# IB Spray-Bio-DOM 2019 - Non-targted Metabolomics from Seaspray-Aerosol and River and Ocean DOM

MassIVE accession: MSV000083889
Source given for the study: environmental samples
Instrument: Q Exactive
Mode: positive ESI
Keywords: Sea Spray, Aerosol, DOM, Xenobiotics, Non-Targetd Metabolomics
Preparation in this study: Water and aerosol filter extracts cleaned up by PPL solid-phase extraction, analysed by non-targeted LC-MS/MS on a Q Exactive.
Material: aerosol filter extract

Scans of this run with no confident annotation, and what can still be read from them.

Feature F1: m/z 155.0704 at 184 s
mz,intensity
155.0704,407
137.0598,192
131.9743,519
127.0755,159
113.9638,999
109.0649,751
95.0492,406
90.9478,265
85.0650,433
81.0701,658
Composition C8H11O3+; not identified further.
Fragment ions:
  m/z 81.0701 C6H9+ (C2H2O3 lost)
  m/z 85.0650 C5H9O+ (C3H2O2 lost)
  m/z 95.0492 C6H7O+ (C2H4O2 lost)
  m/z 109.0649 C7H9O+ (CH2O2 lost)
  m/z 127.0755 C7H11O2+ (CO lost)
  m/z 137.0598 C8H9O2+ (H2O lost)
  m/z 155.0704 C8H11O3+ precursor

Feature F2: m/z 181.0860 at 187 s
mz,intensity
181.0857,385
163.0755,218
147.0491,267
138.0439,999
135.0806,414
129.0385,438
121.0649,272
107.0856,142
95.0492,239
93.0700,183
Composition C10H13O3+; not identified further.

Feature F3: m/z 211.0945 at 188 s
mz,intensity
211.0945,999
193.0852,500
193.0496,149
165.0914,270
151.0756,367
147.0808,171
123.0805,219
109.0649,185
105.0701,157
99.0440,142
Best ion formula, uncertain: C9H16NaO4+. This spectrum alone may not be enough to confirm it.
Ranked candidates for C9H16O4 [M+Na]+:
  Azelaic acid, O=C(O)CCCCCCCC(=O)O 19%
  Eucommiol, OCCC1C(CO)=C(CO)CC1O 3%
  not listed 78%
Fragment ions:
  m/z 99.0440 C5H7O2+
  m/z 105.0701 C8H9+
  m/z 109.0649 C7H9O+
  m/z 123.0805 C8H11O+ (CH5NaO3 lost)
  m/z 151.0756 C9H11O2+ (H5NaO2 lost)
  m/z 211.0945 C9H16NaO4+ precursor

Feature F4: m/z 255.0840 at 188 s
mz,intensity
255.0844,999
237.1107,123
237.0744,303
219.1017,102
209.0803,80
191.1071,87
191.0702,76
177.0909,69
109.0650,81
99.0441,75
Ion C10H16NaO6+, likely [M+Na]+ of C10H16O6; structure open.
Fragment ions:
  m/z 99.0441 C5H7O2+
  m/z 109.0650 C7H9O+
  m/z 237.0744 C10H14NaO5+ (H2O lost)
  m/z 255.0844 C10H16NaO6+ precursor

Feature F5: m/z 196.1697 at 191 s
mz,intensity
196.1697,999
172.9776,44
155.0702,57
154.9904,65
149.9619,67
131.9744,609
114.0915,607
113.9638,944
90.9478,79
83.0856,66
Best ion formula, uncertain: C12H22NO+.

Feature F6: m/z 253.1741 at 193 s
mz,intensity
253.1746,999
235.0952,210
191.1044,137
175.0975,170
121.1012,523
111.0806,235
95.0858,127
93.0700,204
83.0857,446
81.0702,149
Small ions: 121.1012 C9H13+, 95.0858 C7H11+, 93.0700 C7H9+, 83.0857 C6H11+, 81.0702 C6H9+.

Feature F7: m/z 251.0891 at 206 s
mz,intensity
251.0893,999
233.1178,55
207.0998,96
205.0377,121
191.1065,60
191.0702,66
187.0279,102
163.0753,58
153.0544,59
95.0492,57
Composition C11H16NaO5+; not identified further. Another ion of the same compound would help confirm this.
Fragment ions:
  m/z 95.0492 C6H7O+
  m/z 153.0544 C8H9O3+ (C3H7NaO2 lost)
  m/z 163.0753 C10H11O2+ (CH5NaO3 lost)
  m/z 191.0702 C11H11O3+ (H5NaO2 lost)
  m/z 207.0998 C10H16NaO3+ (CO2 lost)
  m/z 251.0893 C11H16NaO5+ precursor

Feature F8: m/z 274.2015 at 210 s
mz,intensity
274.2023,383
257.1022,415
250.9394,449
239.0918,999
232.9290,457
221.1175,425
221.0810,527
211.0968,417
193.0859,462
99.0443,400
Composition C14H28NO4+; not identified further. A better scan would help confirm this. Much of the strong signal is not assigned to this ion.

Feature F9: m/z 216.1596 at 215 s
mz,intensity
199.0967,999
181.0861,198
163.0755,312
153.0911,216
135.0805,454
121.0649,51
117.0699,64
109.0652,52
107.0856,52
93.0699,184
Best ion formula, uncertain: C11H22NO3+. Much of the strong signal is not assigned to this ion.

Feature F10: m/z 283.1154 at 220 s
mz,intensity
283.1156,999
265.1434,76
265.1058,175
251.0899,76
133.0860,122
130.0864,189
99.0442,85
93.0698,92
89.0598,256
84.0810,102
Neutral losses: H2O to 265.1058, CH4O to 251.0899. Small ions: 133.0860 C6H13O3+, 130.0864 C6H12NO2+, 99.0442 C5H7O2+, 93.0698 C7H9+, 89.0598 C4H9O2+, 84.0810 C5H10N+.

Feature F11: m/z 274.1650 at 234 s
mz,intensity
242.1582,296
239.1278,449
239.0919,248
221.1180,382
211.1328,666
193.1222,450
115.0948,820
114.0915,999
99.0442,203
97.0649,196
Best ion formula, uncertain: C13H24NO5+.
Fragment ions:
  m/z 97.0649 C6H9O+
  m/z 99.0442 C5H7O2+
  m/z 114.0915 C6H12NO+
  m/z 193.1222 C12H17O2+ (CH7NO3 lost)
  m/z 211.1328 C12H19O3+ (CH5NO2 lost)
  m/z 221.1180 C13H17O3+ (2 H2O + NH3 lost)
  m/z 239.1278 C13H19O4+ (H2O + NH3 lost)

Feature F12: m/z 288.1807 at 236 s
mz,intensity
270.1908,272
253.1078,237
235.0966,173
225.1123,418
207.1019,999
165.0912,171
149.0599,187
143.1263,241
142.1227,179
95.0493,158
Ion C14H26NO5+, likely [M+NH4]+ of C14H22O5; structure open.
Fragment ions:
  m/z 95.0493 C6H7O+
  m/z 149.0599 C9H9O2+
  m/z 207.1019 C12H15O3+ (C2H11NO2 lost)
  m/z 225.1123 C12H17O4+ (C2H9NO lost)

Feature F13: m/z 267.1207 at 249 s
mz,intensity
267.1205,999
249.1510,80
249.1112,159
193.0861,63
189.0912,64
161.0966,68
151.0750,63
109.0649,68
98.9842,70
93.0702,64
Best ion formula, uncertain: C12H20NaO5+. This spectrum alone may not be enough to confirm it.
Fragment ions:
  m/z 93.0702 C7H9+
  m/z 109.0649 C7H9O+
  m/z 151.0750 C9H11O2+
  m/z 161.0966 C11H13O+
  m/z 189.0912 C12H13O2+ (H7NaO3 lost)
  m/z 193.0861 C11H13O3+ (CH7NaO2 lost)
  m/z 267.1205 C12H20NaO5+ precursor

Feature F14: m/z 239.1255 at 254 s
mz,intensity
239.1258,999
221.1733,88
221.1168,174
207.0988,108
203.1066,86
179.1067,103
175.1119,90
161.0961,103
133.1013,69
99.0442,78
Ion C11H20NaO4+, likely [M+Na]+ of C11H20O4; structure open.
Fragment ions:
  m/z 99.0442 C5H7O2+
  m/z 133.1013 C10H13+
  m/z 161.0961 C11H13O+ (H7NaO3 lost)
  m/z 179.1067 C11H15O2+ (H5NaO2 lost)
  m/z 207.0988 C10H16NaO3+ (CH4O lost)
  m/z 239.1258 C11H20NaO4+ precursor

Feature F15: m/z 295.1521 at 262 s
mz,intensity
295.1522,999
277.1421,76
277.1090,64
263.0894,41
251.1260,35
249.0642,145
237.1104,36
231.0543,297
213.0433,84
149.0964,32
Neutral losses: H2O to 277.1421.

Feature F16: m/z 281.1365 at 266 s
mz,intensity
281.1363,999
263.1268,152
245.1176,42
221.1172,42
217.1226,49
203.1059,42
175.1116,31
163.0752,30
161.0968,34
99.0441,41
Neutral losses: H2O to 263.1268. Small ions: 99.0441 C5H7O2+.

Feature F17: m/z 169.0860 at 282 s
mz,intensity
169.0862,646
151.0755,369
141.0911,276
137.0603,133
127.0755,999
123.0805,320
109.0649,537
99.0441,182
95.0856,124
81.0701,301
Composition C9H13O3+; not identified further. A better scan would help confirm this.
Fragment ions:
  m/z 81.0701 C6H9+ (C3H4O3 lost)
  m/z 95.0856 C7H11+ (C2H2O3 lost)
  m/z 99.0441 C5H7O2+ (C4H6O lost)
  m/z 109.0649 C7H9O+ (C2H4O2 lost)
  m/z 123.0805 C8H11O+ (CH2O2 lost)
  m/z 127.0755 C7H11O2+ (C2H2O lost)
  m/z 137.0603 C8H9O2+ (CH4O lost)
  m/z 141.0911 C8H13O2+ (CO lost)
  m/z 151.0755 C9H11O2+ (H2O lost)
  m/z 169.0862 C9H13O3+ precursor

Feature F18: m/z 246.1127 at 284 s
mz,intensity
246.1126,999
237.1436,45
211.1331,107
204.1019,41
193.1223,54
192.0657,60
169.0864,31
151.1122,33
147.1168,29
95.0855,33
Best ion formula, uncertain: C14H16NO3+.
Fragment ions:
  m/z 95.0855 C7H11+
  m/z 147.1168 C11H15+ (C3HNO3 lost)
  m/z 169.0864 C9H13O3+ (C5H3N lost)
  m/z 192.0657 C10H10NO3+ (C4H6 lost)
  m/z 204.1019 C12H14NO2+ (C2H2O lost)
  m/z 246.1126 C14H16NO3+ precursor

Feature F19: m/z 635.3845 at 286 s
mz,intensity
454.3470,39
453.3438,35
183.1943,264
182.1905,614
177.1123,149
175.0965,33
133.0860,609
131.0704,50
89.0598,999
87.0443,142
[M+H]+ of C28H58O15, probably HO-PEG14-OH, OCCOCCOCCOCCOCCOCCOCCOCCOCCOCCOCCOCCOCCOCCO. Likely class: Organooxygen compounds.
Ranked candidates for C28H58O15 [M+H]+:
  HO-PEG14-OH, OCCOCCOCCOCCOCCOCCOCCOCCOCCOCCOCCOCCOCCOCCO 79%
  not listed 21%
Fragment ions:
  m/z 87.0443 C4H7O2+
  m/z 89.0598 C4H9O2+ from *CCOCCO
  m/z 131.0704 C6H11O3+
  m/z 133.0860 C6H13O3+ from *CCOCCOCCO
  m/z 177.1123 C8H17O4+ from *CCOCCOCCOCCO

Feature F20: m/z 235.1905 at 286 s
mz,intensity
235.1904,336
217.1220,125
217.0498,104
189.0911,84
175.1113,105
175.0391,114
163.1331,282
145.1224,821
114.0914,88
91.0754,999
Ion C12H27O4+, likely [M+H]+ of C12H26O4; structure open.
Fragment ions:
  m/z 91.0754 C4H11O2+
  m/z 145.1224 C8H17O2+ (C4H10O2 lost)
  m/z 163.1331 C8H19O3+ (C4H8O lost)
  m/z 235.1904 C12H27O4+ precursor

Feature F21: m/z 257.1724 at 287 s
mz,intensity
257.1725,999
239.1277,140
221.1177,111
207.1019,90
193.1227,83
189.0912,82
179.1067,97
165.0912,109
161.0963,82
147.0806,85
Best ion formula, uncertain: C12H26NaO4+. Another ion of the same compound would help confirm this.

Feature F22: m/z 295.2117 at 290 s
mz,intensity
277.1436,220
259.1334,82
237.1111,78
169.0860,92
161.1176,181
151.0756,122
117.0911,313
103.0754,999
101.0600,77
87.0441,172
Best ion formula, uncertain: C14H31O6+.
Ranked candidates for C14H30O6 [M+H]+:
  3,6,9,12,15,18-Hexaoxaicosane, CCOCCOCCOCCOCCOCCOCC 15%
  CCOCC(O)COC(C)COC(C)COC(C)CO 4%
  1,3-bis(1,3-dimethoxypropan-2-yloxy)-2-methylpropane, COCC(COC)OCC(C)COC(COC)COC 3%
  not listed 78%
Fragment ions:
  m/z 87.0441 C4H7O2+
  m/z 101.0600 C5H9O2+
  m/z 103.0754 C5H11O2+
  m/z 117.0911 C6H13O2+
  m/z 151.0756 C9H11O2+
  m/z 161.1176 C8H17O3+

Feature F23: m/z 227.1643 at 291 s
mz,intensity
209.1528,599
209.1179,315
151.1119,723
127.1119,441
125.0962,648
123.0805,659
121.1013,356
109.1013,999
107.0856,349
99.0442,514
Ion C13H23O3+, likely [M+H]+ of C13H22O3; structure open.
Ranked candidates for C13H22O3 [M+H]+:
  6,6-dimethyl-2,5,10-undecanetrione, CC(=O)CCCC(C)(C)C(=O)CCC(C)=O 19%
  not listed 81%
Fragment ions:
  m/z 99.0442 C5H7O2+
  m/z 107.0856 C8H11+
  m/z 109.1013 C8H13+
  m/z 121.1013 C9H13+
  m/z 123.0805 C8H11O+
  m/z 125.0962 C8H13O+
  m/z 127.1119 C8H15O+
  m/z 151.1119 C10H15O+ (C3H8O2 lost)

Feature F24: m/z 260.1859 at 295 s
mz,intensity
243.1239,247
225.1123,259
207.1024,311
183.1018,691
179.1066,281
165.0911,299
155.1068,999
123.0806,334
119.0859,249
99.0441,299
Best ion formula, uncertain: C13H26NO4+.
Fragment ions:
  m/z 99.0441 C5H7O2+
  m/z 119.0859 C9H11+
  m/z 123.0806 C8H11O+
  m/z 155.1068 C9H15O2+
  m/z 165.0911 C10H13O2+ (C3H13NO2 lost)
  m/z 179.1066 C11H15O2+ (C2H11NO2 lost)
  m/z 183.1018 C10H15O3+ (C3H11NO lost)

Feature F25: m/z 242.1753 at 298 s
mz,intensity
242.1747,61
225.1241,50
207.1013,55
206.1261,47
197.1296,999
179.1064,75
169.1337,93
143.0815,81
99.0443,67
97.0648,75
Composition C13H24NO3+; not identified further. A better scan would help confirm this. Much of the strong signal is not assigned to this ion.

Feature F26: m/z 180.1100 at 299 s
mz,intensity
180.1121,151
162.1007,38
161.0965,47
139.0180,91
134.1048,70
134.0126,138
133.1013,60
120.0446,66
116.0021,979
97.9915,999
Best ion formula, uncertain: C11H15O2+. The selected precursor is its M+1 isotope peak.

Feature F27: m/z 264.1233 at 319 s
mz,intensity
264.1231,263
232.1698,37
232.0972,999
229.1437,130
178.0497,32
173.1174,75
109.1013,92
Ion C14H18NO4+, likely [M+H]+ of C14H17NO4; structure open.
Fragment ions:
  m/z 109.1013 C8H13+
  m/z 232.0972 C13H14NO3+ (CH4O lost)
  m/z 264.1231 C14H18NO4+ precursor

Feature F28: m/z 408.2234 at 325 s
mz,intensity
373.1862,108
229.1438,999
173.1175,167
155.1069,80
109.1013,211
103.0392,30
Candidate ion formulas, none certain: C18H34NO9+ 0.88. The first would be C18H30O9 as [M+NH4]+. If C18H34NO9+: peaks explained: 373.1862 C18H29O8+, 229.1438 C12H21O4+, 173.1175 C9H17O3+, 155.1069 C9H15O2+, 109.1013 C8H13+. Neutral losses: H2O + NH3 to 373.1862.

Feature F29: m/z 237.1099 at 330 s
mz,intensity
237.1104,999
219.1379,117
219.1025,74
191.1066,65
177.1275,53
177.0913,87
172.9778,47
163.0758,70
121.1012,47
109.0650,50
Ion C11H18NaO4+, likely [M+Na]+ of C11H18O4; structure open. Another ion of the same compound would help confirm this.
Fragment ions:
  m/z 109.0650 C7H9O+
  m/z 121.1012 C9H13+
  m/z 163.0758 C10H11O2+ (CH7NaO2 lost)
  m/z 177.0913 C11H13O2+ (H5NaO2 lost)
  m/z 237.1104 C11H18NaO4+ precursor

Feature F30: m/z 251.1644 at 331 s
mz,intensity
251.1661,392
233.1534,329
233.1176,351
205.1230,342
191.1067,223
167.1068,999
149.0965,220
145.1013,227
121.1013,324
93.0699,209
Ion C15H23O3+, likely [M+H]+ of C15H22O3; structure open. A better scan would help confirm this.
Fragment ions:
  m/z 93.0699 C7H9+
  m/z 121.1013 C9H13+
  m/z 145.1013 C11H13+
  m/z 149.0965 C10H13O+
  m/z 167.1068 C10H15O2+ (C5H8O lost)
  m/z 191.1067 C12H15O2+ (C3H8O lost)
  m/z 205.1230 C13H17O2+ (C2H6O lost)
  m/z 233.1534 C15H21O2+ (H2O lost)
  m/z 251.1661 C15H23O3+ precursor
